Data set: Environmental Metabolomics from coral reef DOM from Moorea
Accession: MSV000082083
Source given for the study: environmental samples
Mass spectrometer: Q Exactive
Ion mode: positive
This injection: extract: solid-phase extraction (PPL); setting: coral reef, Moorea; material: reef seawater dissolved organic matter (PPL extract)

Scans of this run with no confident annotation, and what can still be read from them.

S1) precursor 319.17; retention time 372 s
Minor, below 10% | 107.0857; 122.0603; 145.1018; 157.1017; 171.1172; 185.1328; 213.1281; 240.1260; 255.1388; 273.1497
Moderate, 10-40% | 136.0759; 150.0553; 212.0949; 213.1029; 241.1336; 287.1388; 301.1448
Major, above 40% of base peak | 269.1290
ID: Low-mass fragments fit 171.1172 C13H15+, 157.1017 C12H13+, 145.1018 C11H13+, 107.0857 C8H11+. No confident formula. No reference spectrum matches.

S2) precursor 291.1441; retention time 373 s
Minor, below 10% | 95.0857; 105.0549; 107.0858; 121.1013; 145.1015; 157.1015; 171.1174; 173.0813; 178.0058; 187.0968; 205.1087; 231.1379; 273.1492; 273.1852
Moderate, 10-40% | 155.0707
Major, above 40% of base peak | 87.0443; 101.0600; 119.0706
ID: Low-mass fragments fit 173.0813 C8H13O4+, 155.0707 C8H11O3+, 119.0706 C5H11O3+, 101.0600 C5H9O2+, 87.0443 C4H7O2+. No confident formula. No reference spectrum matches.

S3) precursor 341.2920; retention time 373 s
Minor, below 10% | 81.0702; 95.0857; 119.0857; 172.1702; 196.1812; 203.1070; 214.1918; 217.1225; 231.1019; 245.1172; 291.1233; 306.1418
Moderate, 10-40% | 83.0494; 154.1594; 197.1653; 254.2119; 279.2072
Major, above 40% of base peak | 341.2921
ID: Low-mass fragments fit 172.1702 C10H22NO+, 154.1594 C10H20N+, 119.0857 C9H11+, 95.0857 C7H11+, 83.0494 C5H7O+, 81.0702 C6H9+. No confident formula. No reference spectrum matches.

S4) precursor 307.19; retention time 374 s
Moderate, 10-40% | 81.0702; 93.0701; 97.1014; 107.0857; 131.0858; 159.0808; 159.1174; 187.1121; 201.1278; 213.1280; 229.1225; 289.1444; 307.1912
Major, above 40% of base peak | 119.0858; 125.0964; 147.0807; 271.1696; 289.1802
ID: Low-mass fragments fit 159.1174 C12H15+, 131.0858 C10H11+, 125.0964 C8H13O+, 119.0858 C9H11+, 107.0857 C8H11+, 97.1014 C7H13+, 93.0701 C7H9+, 81.0702 C6H9+. No confident formula. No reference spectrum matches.

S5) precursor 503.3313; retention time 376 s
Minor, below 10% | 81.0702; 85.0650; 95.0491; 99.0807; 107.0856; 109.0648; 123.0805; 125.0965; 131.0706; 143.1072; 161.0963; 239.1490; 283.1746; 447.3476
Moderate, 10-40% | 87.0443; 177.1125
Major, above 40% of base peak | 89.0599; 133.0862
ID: Low-mass fragments fit 133.0862 C6H13O3+, 99.0807 C6H11O+, 89.0599 C4H9O2+, 87.0443 C4H7O2+, 81.0702 C6H9+. No confident formula. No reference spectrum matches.

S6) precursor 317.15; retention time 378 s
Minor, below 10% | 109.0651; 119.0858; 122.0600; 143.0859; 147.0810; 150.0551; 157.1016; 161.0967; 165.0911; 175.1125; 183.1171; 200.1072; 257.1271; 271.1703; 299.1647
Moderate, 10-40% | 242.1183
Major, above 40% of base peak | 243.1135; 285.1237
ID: Low-mass fragments fit 122.0600 C7H8NO+, 119.0858 C9H11+. No confident formula. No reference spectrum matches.

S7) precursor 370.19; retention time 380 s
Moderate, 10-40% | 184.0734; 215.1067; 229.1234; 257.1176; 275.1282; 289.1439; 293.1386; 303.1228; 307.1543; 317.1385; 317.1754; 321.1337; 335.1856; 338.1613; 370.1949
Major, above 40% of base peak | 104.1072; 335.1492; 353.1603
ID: Low-mass fragments fit 104.1072 C5H14NO+. No confident formula. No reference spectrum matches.

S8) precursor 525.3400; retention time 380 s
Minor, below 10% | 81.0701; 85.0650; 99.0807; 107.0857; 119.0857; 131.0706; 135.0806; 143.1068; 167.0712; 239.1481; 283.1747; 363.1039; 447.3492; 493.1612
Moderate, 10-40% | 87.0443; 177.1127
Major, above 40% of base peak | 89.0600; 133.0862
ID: Low-mass fragments fit 133.0862 C6H13O3+, 107.0857 C8H11+, 99.0807 C6H11O+, 89.0600 C4H9O2+, 87.0443 C4H7O2+, 81.0701 C6H9+. No confident formula. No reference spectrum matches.

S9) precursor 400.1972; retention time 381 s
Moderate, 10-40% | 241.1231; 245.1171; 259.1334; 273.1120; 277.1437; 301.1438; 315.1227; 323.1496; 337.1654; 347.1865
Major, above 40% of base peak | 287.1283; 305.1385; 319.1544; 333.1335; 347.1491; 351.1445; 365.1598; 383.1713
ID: No confident formula. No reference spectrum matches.

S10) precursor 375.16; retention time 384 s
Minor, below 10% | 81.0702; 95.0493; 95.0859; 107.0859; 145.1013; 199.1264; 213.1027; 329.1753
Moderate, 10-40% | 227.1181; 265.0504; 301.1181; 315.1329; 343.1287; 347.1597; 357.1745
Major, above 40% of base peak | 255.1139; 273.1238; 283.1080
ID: Low-mass fragments fit 145.1013 C11H13+, 107.0859 C8H11+, 95.0859 C7H11+, 95.0493 C6H7O+, 81.0702 C6H9+. No confident formula. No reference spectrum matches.

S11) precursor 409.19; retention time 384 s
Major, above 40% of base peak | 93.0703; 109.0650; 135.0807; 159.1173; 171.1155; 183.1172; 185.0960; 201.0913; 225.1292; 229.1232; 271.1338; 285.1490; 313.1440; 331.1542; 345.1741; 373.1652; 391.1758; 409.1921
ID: Likely calcium adduct ion: CaC17H36NO5Cl+. (p = 0.63)

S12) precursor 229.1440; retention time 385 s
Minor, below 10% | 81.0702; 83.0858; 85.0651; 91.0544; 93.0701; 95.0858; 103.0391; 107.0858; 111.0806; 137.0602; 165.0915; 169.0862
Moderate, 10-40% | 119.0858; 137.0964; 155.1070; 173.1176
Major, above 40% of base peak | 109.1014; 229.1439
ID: Low-mass fragments fit 173.1176 C9H17O3+, 155.1070 C9H15O2+, 137.0964 C9H13O+, 111.0806 C7H11O+, 109.1014 C8H13+, 95.0858 C7H11+, 83.0858 C6H11+, 81.0702 C6H9+. No confident formula. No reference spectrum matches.

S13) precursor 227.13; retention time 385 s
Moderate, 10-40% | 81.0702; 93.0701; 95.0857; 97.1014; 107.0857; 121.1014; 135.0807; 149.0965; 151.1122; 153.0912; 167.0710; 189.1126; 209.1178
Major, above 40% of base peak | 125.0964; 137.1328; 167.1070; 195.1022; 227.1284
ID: Low-mass fragments fit 167.1070 C10H15O2+, 167.0710 C9H11O3+, 151.1122 C10H15O+, 149.0965 C10H13O+, 137.1328 C10H17+, 135.0807 C9H11O+, 125.0964 C8H13O+, 121.1014 C9H13+, 107.0857 C8H11+, 97.1014 C7H13+, 95.0857 C7H11+, 93.0701 C7H9+, 81.0702 C6H9+. No confident formula. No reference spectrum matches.

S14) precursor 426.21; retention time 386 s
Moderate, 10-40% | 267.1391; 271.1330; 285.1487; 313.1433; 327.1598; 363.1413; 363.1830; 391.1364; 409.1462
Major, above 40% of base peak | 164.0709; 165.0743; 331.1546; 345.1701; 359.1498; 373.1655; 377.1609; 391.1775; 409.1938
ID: No confident formula. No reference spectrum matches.

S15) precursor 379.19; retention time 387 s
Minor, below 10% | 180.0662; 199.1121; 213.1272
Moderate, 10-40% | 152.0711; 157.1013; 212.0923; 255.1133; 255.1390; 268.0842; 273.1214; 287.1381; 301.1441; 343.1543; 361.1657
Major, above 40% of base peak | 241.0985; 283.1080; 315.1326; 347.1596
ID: Low-mass fragments fit 157.1013 C12H13+, 152.0711 C8H10NO2+. No confident formula. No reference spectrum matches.

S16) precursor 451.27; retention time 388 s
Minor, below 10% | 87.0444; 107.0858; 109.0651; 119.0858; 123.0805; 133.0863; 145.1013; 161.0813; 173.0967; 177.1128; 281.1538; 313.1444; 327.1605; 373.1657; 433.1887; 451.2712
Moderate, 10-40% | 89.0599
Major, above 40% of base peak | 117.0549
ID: Low-mass fragments fit 161.0813 C7H13O4+, 133.0863 C6H13O3+, 117.0549 C5H9O3+, 89.0599 C4H9O2+. No confident formula. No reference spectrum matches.

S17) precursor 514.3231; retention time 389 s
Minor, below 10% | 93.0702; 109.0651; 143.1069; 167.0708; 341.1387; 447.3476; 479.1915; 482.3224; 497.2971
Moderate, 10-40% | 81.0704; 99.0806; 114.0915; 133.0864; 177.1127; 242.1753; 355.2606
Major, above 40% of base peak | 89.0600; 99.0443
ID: Low-mass fragments fit 167.0708 C9H11O3+, 143.1069 C8H15O2+, 133.0864 C6H13O3+, 114.0915 C6H12NO+, 109.0651 C7H9O+, 99.0806 C6H11O+, 99.0443 C5H7O2+, 93.0702 C7H9+, 89.0600 C4H9O2+, 81.0704 C6H9+. No confident formula. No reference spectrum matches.

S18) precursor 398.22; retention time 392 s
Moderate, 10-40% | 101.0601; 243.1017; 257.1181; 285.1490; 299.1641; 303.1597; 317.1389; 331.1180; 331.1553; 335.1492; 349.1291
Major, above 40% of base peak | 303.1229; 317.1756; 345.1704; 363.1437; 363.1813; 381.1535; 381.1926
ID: Low-mass fragments fit 101.0601 C5H9O2+. No confident formula. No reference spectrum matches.

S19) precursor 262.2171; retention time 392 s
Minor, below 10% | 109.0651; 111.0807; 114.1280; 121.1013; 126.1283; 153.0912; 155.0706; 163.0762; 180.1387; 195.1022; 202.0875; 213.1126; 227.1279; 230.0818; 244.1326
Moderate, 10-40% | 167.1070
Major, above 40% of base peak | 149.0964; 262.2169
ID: Low-mass fragments fit 149.0964 C10H13O+, 121.1013 C9H13+, 114.1280 C7H16N+. No confident formula. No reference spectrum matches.

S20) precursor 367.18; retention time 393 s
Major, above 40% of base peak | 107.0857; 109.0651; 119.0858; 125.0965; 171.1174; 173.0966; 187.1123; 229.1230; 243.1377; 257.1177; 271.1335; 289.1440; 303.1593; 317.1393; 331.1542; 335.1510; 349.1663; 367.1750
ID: Likely calcium adduct ion: CaC18H31O5+. (p = 0.52)

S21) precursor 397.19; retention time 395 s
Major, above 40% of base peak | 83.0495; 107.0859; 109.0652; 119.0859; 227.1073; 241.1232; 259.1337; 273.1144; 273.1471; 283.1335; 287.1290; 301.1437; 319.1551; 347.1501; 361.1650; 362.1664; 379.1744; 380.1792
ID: Likely calcium adduct ion: CaC17H31N3O5+. (p = 0.57)

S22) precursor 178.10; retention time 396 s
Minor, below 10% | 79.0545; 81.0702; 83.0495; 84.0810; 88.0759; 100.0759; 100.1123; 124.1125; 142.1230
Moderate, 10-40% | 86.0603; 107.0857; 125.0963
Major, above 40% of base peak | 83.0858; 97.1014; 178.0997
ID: Low-mass fragments fit 142.1230 C8H16NO+, 125.0963 C8H13O+, 107.0857 C8H11+, 100.1123 C6H14N+, 100.0759 C5H10NO+, 97.1014 C7H13+, 86.0603 C4H8NO+, 83.0858 C6H11+. No confident formula. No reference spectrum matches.

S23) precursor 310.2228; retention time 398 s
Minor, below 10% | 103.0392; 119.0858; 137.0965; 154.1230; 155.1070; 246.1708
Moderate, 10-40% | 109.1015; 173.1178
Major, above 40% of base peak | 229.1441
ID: Low-mass fragments fit 109.1015 C8H13+. No confident formula. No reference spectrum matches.

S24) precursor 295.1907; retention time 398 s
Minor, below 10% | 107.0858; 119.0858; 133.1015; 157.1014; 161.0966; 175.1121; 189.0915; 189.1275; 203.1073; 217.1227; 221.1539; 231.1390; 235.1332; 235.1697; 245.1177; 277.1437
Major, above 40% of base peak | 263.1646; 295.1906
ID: Low-mass fragments fit 133.1015 C10H13+, 119.0858 C9H11+, 107.0858 C8H11+. No confident formula. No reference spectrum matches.

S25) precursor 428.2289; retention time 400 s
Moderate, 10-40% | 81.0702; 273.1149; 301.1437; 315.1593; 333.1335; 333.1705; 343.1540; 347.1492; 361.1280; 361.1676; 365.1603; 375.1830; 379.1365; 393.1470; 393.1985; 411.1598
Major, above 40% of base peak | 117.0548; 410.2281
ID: Low-mass fragments fit 117.0548 C5H9O3+, 81.0702 C6H9+. No confident formula. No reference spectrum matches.
